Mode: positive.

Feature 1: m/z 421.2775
98.9833 , 80 (H4O4P+)
155.0104 , 100 (C3H8O5P+)
156.0116 , 5
183.0410 , 64 (C5H12O5P+)
184.0433 , 7
303.2089 , 6 (C16H32O3P+)
419.2779 , 9
Result: Ion formula probably C21H42O6P+. (p = 0.58). Retention time: 524 s.

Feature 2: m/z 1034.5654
115.0378 , 1 (C5H7O3+)
133.0486 , 1 (C5H9O4+)
145.0491 , 2 (C6H9O4+)
163.0599 , 2 (C6H11O5+)
255.2113 , 2 (C19H27+)
273.2215 , 2 (C19H29O+)
295.1037 , 1 (C11H19O9+)
325.1135 , 1 (C12H21O10+)
398.3423 , 2 (C27H44NO+)
399.3448 , 1
416.3530 , 7 (C27H46NO2+)
417.3559 , 2
435.2746 , 1 (C25H39O6+)
578.4060 , 3 (C33H56NO7+)
579.4095 , 1
872.5005 , 1 (C44H74NO16+)
902.5109 , 1 (C45H76NO17+)
1016.5430 , 1 (C50H82NO20+)
1034.5543 , 100 (C50H84NO21+ precursor)
Result: [M+H]+ of C50H83NO21; probably Tomatine, CC1CCC2(NC1)OC1CC3C4CCC5CC(OC6OC(CO)C(OC7OC(CO)C(O)C(OC8OCC(O)C(O)C8O)C7OC7OC(CO)C(O)C(O)C7O)C(O)C6O)CCC5(C)C4CCC3(C)C1C2C or a near isomer. Class: Steroids and steroid derivatives. (p = 0.89). Retention time: 165 s.
Ranked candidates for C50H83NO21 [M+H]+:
- Tomatine, CC1CCC2(NC1)OC1CC3C4CCC5CC(OC6OC(CO)C(OC7OC(CO)C(O)C(OC8OCC(O)C(O)C8O)C7OC7OC(CO)C(O)C(O)C7O)C(O)C6O)CCC5(C)C4CCC3(C)C1C2C: 0.89
- CC1CCC2(NC1)OC1CC3C4CCC5CC(OC6OC(CO)C(OC7OC(CO)C(OC8OCC(O)C(O)C8O)C(O)C7OC7OC(CO)C(O)C(O)C7O)C(O)C6O)CCC5(C)C4CCC3(C)C1C2C: 0.04
- other: 0.07

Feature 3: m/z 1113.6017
95.0848 , 2
104.1054 , 3
169.0255 , 2
221.2227 , 6
239.2367 , 64 (C16H31O+)
240.2377 , 12
257.2449 , 6 (C16H33O2+)
258.2313 , 2
313.2106 , 3
313.2731 , 100 (C19H37O3+)
314.2430 , 4
314.2798 , 21
315.2777 , 3
331.2829 , 61 (C19H39O4+)
332.2872 , 11
333.2878 , 2
520.3337 , 2
537.3036 , 4
539.2871 , 18
540.3031 , 4
561.2288 , 2
561.2700 , 4
579.2748 , 2
595.2452 , 26
596.2520 , 18
597.2486 , 10
598.2472 , 3
600.2359 , 2
601.1840 , 2
601.2596 , 21
602.2586 , 4
613.2683 , 8
614.2661 , 5
615.2544 , 3
1109.5393 , 4
1110.5607 , 5
Result: C50H97O22S2+; most likely C25H48O11S as [2M+H]+. No structure assigned. This ion alone may not settle the call. (p = 0.75). Retention time: 405 s.

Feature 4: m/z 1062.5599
105.0216 , 3
127.0388 , 8 (C6H7O3+)
145.0279 , 3 (C9H5O2+)
145.0481 , 13 (C6H9O4+)
163.0586 , 6 (C6H11O5+)
253.1967 , 4 (C19H25+)
255.2154 , 4
325.1146 , 6 (C12H21O10+)
337.1336 , 4
380.2922 , 3 (C26H38NO+)
396.3275 , 17 (C27H42NO+)
397.3309 , 7
414.2944 , 3
414.3358 , 16 (C27H44NO2+)
415.3452 , 5
576.3914 , 15
578.4056 , 4
1062.5463 , 100 (C51H84NO22+ precursor)
Result: Ion formula probably C51H84NO22+. A better scan would help confirm this. (p = 0.79). Retention time: 155 s.

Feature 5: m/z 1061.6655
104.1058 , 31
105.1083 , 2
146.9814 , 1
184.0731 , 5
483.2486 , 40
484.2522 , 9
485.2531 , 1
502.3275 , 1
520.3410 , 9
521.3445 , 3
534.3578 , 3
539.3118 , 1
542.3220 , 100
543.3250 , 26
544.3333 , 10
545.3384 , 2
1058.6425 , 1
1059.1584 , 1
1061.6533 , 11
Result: Ion formula probably C52H100N2NaO14P2+. Much of the strong signal is not assigned to this ion. Retention time: 398 s.

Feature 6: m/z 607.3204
104.1048 , 7
149.0189 , 3
188.9846 , 5
191.0432 , 3
230.9941 , 10
232.9991 , 3
249.0038 , 26
268.0046 , 3
284.0079 , 3
311.9055 , 3
318.0480 , 3
322.0068 , 4
341.0553 , 8 (C11H17O10S+)
341.3130 , 5
381.1907 , 4
381.2959 , 100
382.3048 , 16
383.3077 , 4
423.3085 , 4
487.2755 , 3
589.3127 , 4
Result: Likely the lipid SQMG 18:0 (C27H52O11S, [M+Na]+). (p = 0.87). Retention time: 495 s.

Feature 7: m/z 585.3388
79.0567 , 2
86.0974 , 2
95.0831 , 9
97.1016 , 6 (C7H13+)
99.0411 , 3
99.1173 , 3
109.0248 , 4
109.1007 , 6 (C8H13+)
123.1159 , 7 (C9H15+)
127.0415 , 3
137.1292 , 5
153.0190 , 2
191.0007 , 5 (C6H7O5S+)
193.1959 , 2
194.1982 , 2
243.9788 , 2
249.2520 , 3
265.2542 , 3
267.2670 , 35 (C18H35O+)
268.2715 , 11
285.2811 , 10 (C18H37O2+)
286.2819 , 2
341.3051 , 100 (C21H41O3+)
342.3119 , 16
343.3169 , 7
359.3279 , 2
558.0192 , 10
Result: Likely the lipid SQMG 18:0 (C27H52O11S, [M+H]+). (p = 0.81). Retention time: 494 s.

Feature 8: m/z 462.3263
96.0795 , 3 (C6H10N+)
114.0891 , 5
124.1138 , 3 (C8H14N+)
126.1275 , 4 (C8H16N+)
127.0407 , 3
151.1066 , 5
159.1191 , 2
161.1333 , 5 (C12H17+)
195.1168 , 2 (C15H15+)
209.1324 , 2 (C16H17+)
237.1708 , 8 (C11H25O5+)
273.1490 , 4 (C17H21O3+)
273.1851 , 21 (C18H25O2+)
274.1882 , 3
283.1677 , 5
301.1806 , 30 (C19H25O3+)
302.1782 , 4 (C18H24NO3+)
319.1891 , 5 (C19H27O4+)
444.3104 , 29 (C27H42NO4+)
445.3105 , 7
446.3233 , 2
462.3214 , 100 (C27H44NO5+ precursor)
Result: Ion formula probably C27H44NO5+. A better scan would help confirm this. (p = 0.69). Retention time: 189 s.

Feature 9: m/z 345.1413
165.0696 , 24 (C13H9+)
166.0771 , 59
167.0815 , 8
193.0761 , 6
194.0774 , 1
201.0461 , 100 (C13H10Cl+ (*C(c1ccccc1)c1ccc(Cl)cc1))
202.0495 , 15
203.0437 , 23
204.0481 , 2
Result: [M+H]+ of C19H21ClN2O2, probably De(carboxymethoxy) cetirizine acetic acid, O=C(O)CN1CCN(C(c2ccccc2)c2ccc(Cl)cc2)CC1. Class: Benzene and substituted derivatives. (p = 0.78). Retention time: 216 s.
Ranked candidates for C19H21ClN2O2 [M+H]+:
- De(carboxymethoxy) cetirizine acetic acid, O=C(O)CN1CCN(C(c2ccccc2)c2ccc(Cl)cc2)CC1: 0.78
- other: 0.22

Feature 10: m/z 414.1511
79.0435 , 2
103.0392 , 3
112.0738 , 7 (C6H10NO+)
154.0594 , 2
172.0933 , 2
221.1077 , 100 (C15H13N2+)
222.1098 , 23
247.1262 , 10 (C14H19N2S+)
269.0763 , 9 (C15H13N2OS+)
331.2151 , 2
339.2196 , 3
366.1791 , 13 (C21H24N3O3+)
Result: Ion formula probably C21H24N3O4S+. A better scan would help confirm this. (p = 0.72). Retention time: 102 s.

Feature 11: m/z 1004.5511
97.0293 , 1 (C5H5O2+)
115.0362 , 1
133.0526 , 1
145.0482 , 1 (C6H9O4+)
163.0601 , 1 (C6H11O5+)
255.2093 , 3 (C19H27+)
259.0775 , 1 (C18H11O2+)
273.2220 , 2 (C19H29O+)
295.1037 , 1 (C11H19O9+)
398.3407 , 2 (C27H44NO+)
416.3541 , 5 (C27H46NO2+)
417.3547 , 2
435.2685 , 1 (C32H35O+)
578.4029 , 2 (C33H56NO7+)
622.0313 , 1
872.4739 , 1
986.5319 , 1 (C49H80NO19+)
1002.5368 , 1
1004.5409 , 100
Result: C49H82NO20+; most likely C49H81NO20 as [M+H]+. No structure assigned. A better scan would help confirm this. (p = 0.75). Retention time: 173 s.

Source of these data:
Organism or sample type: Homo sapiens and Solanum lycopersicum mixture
Acquired on: maXis
Run details: extract: 70/30 methanol/water, SPE Oasis HLB; material: mixture of human serum (NIST SRM 1950), human fecal extracts and tomato seedling extract; serum percent: 50
Title: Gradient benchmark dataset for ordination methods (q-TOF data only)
